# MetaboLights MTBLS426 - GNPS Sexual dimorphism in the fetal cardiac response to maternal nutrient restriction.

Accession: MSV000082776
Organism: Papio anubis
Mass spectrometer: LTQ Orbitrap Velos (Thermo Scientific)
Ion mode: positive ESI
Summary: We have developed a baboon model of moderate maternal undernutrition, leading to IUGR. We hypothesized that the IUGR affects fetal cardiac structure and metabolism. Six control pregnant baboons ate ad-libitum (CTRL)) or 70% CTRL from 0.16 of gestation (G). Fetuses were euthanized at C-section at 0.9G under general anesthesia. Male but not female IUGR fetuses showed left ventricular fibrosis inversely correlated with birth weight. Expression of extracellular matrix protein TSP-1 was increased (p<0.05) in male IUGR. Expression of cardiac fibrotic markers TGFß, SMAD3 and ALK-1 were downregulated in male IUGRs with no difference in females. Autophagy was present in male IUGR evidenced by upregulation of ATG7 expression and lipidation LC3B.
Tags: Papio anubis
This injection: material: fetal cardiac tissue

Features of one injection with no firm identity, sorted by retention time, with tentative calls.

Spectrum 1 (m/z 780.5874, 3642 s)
add_peak(762.7198, 11); add_peak(639.6735, 5); add_peak(392.3863, 100) = C26H50NO+; add_peak(389.4208, 41)
ID: The ion is C45H83NO7P+. Class: Glycerophospholipids. This scan alone may not settle the call. Estimated probability 0.98.

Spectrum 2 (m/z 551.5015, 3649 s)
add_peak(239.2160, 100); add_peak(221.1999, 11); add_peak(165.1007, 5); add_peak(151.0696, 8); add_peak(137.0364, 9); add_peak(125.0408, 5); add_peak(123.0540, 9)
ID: The ion is C35H67O4+. This scan alone may not settle the call. Some main peaks are unassigned, so the spectrum may be mixed.

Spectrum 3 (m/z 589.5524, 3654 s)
add_peak(589.5593, 18) = C39H73O3+ (precursor); add_peak(571.5430, 10) = C39H71O2+ (loss of H2O); add_peak(307.2993, 100) = C21H39O+; add_peak(280.2631, 7); add_peak(263.2560, 22); add_peak(262.2528, 43); add_peak(250.2519, 6); add_peak(149.1323, 13) = C11H17+; add_peak(135.1168, 27) = C10H15+; add_peak(123.1167, 11) = C9H15+; add_peak(121.1011, 32) = C9H13+; add_peak(111.1166, 9) = C8H15+; add_peak(109.1010, 27) = C8H13+; add_peak(107.0853, 16) = C8H11+; add_peak(97.1010, 18) = C7H13+; add_peak(97.0645, 16) = C6H9O+; add_peak(95.0853, 38) = C7H11+; add_peak(93.0695, 19) = C7H9+
ID: Ion C39H73O3+, likely [M+H]+ of C39H72O3; structure open. Estimated probability 0.87.

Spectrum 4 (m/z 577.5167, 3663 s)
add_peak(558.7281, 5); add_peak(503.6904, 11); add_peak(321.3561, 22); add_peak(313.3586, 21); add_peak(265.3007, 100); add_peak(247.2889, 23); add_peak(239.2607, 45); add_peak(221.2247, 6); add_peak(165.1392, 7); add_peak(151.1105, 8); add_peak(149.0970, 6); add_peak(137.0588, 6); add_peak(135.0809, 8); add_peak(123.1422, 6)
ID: The ion is C37H69O4+. This scan alone may not settle the call. Some main peaks are unassigned, so the spectrum may be mixed.

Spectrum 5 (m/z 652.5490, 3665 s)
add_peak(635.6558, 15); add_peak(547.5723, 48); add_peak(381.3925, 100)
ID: The ion is C39H74NO6+. This scan alone may not settle the call.

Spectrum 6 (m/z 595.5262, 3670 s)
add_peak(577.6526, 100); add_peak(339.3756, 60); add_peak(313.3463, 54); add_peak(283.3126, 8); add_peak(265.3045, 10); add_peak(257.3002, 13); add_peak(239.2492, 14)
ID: The ion is C37H71O5+. This scan alone may not settle the call. Some main peaks are unassigned, so the spectrum may be mixed.

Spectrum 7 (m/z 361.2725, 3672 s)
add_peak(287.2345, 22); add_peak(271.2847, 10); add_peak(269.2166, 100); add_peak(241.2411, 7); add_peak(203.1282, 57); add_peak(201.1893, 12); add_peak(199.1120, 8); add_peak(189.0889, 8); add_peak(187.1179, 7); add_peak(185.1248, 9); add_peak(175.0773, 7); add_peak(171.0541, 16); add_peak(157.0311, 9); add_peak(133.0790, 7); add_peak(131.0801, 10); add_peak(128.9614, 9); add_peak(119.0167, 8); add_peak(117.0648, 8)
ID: The ion is C23H37O3+. This scan alone may not settle the call. Some main peaks are unassigned, so the spectrum may be mixed.

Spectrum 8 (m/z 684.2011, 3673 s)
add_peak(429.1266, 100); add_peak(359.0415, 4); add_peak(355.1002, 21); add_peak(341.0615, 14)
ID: Likely siloxane background ion. This scan alone may not settle the call. Estimated probability 0.93.

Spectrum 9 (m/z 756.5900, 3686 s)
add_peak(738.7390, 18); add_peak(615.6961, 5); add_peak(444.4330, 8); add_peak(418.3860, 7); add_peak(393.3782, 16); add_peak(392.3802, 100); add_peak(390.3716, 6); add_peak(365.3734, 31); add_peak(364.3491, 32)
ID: The ion is C43H83NO7P+. This scan alone may not settle the call. Some main peaks are unassigned, so the spectrum may be mixed.

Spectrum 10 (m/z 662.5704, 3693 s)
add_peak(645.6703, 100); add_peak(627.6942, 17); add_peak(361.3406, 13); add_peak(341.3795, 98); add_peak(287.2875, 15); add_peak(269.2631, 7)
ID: The ion is C41H76NO5+. This scan alone may not settle the call. Some main peaks are unassigned, so the spectrum may be mixed.

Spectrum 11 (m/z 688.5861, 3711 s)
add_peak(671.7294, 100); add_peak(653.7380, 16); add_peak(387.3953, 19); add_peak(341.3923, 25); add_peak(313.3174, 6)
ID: The ion is C43H78NO5+. This scan alone may not settle the call. Some main peaks are unassigned, so the spectrum may be mixed.

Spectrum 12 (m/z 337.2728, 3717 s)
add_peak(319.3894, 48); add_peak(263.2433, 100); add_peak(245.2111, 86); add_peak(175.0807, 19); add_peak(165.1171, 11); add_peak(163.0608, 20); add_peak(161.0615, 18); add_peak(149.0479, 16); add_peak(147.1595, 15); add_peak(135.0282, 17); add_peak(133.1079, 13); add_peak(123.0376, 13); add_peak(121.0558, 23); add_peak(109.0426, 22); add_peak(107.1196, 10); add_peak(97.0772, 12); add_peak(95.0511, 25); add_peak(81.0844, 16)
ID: Best ion formula, uncertain: C21H37O3+. Some main peaks are unassigned, so the spectrum may be mixed.

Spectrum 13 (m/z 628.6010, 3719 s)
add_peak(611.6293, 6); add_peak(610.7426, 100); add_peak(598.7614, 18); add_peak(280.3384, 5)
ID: Likely inorganic or metal-containing ion. Estimated probability 0.65.

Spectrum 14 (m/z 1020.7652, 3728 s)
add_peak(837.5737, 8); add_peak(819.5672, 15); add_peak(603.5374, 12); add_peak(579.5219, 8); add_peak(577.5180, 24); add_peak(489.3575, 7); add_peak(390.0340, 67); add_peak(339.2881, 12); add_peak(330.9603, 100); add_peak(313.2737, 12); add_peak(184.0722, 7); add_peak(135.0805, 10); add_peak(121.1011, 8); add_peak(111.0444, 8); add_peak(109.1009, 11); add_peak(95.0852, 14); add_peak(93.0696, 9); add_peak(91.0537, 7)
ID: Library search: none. No formula scored well. By mass alone: 135.0805 C9H11O+, 121.1011 C9H13+, 111.0444 C6H7O2+, 109.1009 C8H13+, 95.0852 C7H11+, 93.0696 C7H9+, 91.0537 C7H7+.

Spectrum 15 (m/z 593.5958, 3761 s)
add_peak(327.3369, 25) = C20H43N2O+; add_peak(311.3135, 10); add_peak(310.3102, 100) = C20H40NO+; add_peak(309.3269, 19) = C20H41N2+
ID: Likely CCCCCCCCCCCCCCCCCC(=O)NCCNC(=O)CCCCCCCCCCCCCCCCC or a close isomer (C38H76N2O2, [M+H]+). Class: Fatty Acyls. Estimated probability 0.75.
Possible structures for C38H76N2O2 [M+H]+ (probability): CCCCCCCCCCCCCCCCCC(=O)NCCNC(=O)CCCCCCCCCCCCCCCCC 0.75; other 0.25

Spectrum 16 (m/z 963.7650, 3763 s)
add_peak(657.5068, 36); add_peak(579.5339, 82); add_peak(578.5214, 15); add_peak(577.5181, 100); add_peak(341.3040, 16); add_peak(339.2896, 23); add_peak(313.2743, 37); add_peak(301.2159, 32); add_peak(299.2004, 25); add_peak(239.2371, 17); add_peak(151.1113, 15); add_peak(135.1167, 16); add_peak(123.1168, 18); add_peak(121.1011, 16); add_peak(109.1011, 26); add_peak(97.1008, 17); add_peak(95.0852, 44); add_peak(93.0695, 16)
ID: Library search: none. No formula scored well. By mass alone: 135.1167 C10H15+, 123.1168 C9H15+, 121.1011 C9H13+, 109.1011 C8H13+, 97.1008 C7H13+, 95.0852 C7H11+, 93.0695 C7H9+.

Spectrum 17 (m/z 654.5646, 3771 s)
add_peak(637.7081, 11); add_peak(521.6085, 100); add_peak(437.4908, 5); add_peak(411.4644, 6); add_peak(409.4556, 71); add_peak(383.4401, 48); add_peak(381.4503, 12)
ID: The ion is C39H76NO6+. This scan alone may not settle the call. Some main peaks are unassigned, so the spectrum may be mixed.

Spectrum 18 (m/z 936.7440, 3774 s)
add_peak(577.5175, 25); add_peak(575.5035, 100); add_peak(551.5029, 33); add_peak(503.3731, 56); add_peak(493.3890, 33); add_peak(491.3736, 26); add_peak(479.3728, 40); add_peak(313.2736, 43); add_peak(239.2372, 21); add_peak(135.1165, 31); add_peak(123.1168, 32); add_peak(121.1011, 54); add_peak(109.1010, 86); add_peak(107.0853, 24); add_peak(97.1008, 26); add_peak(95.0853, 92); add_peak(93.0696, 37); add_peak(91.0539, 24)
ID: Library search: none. No formula scored well. By mass alone: 135.1165 C10H15+, 123.1168 C9H15+, 121.1011 C9H13+, 109.1010 C8H13+, 107.0853 C8H11+, 97.1008 C7H13+, 95.0853 C7H11+, 93.0696 C7H9+, 91.0539 C7H7+. Commonly read as 91.0539 (benzyl or tropylium), though other structures fit.

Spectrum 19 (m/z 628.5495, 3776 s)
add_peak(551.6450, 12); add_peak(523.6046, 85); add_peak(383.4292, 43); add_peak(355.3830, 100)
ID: The ion is C37H74NO6+. This scan alone may not settle the call.

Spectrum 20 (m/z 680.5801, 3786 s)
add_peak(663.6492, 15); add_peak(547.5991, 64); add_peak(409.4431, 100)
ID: The ion is C41H78NO6+. This scan alone may not settle the call.

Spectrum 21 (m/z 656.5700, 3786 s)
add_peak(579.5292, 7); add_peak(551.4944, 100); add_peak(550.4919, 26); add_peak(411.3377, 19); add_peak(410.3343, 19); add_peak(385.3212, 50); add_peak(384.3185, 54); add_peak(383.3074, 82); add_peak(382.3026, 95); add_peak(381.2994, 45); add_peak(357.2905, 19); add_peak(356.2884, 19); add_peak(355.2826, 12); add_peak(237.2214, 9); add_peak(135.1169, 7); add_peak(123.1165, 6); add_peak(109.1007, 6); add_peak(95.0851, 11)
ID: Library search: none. No formula scored well. By mass alone: 135.1169 C10H15+, 123.1165 C9H15+, 109.1007 C8H13+, 95.0851 C7H11+.

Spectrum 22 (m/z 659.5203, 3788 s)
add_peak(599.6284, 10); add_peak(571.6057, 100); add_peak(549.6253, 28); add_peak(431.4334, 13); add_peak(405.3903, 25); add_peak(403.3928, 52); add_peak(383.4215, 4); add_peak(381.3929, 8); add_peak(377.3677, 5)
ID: The ion is C39H72NaO6+. This scan alone may not settle the call.

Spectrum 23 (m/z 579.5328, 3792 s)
add_peak(579.5349, 100) = C37H71O4+ (precursor); add_peak(267.2683, 8) = C18H35O+; add_peak(249.2579, 2) = C18H33+; add_peak(239.2370, 13) = C16H31O+; add_peak(221.2264, 3) = C16H29+; add_peak(165.1639, 2) = C12H21+; add_peak(151.1482, 3) = C11H19+; add_peak(137.1326, 8) = C10H17+; add_peak(125.1325, 3) = C9H17+; add_peak(123.1168, 15) = C9H15+; add_peak(111.1168, 7) = C8H15+; add_peak(109.1011, 25) = C8H13+; add_peak(97.1010, 14) = C7H13+; add_peak(95.0853, 33) = C7H11+
ID: Best ion formula, uncertain: C37H71O4+.

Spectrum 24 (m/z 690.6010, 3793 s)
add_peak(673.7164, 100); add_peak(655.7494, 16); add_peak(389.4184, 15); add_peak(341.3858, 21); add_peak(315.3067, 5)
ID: The ion is C43H80NO5+. This scan alone may not settle the call. Some main peaks are unassigned, so the spectrum may be mixed.

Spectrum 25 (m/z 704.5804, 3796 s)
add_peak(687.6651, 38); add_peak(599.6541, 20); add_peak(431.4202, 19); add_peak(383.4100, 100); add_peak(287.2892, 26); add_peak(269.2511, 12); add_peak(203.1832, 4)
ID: Best ion formula, uncertain: C43H78NO6+.
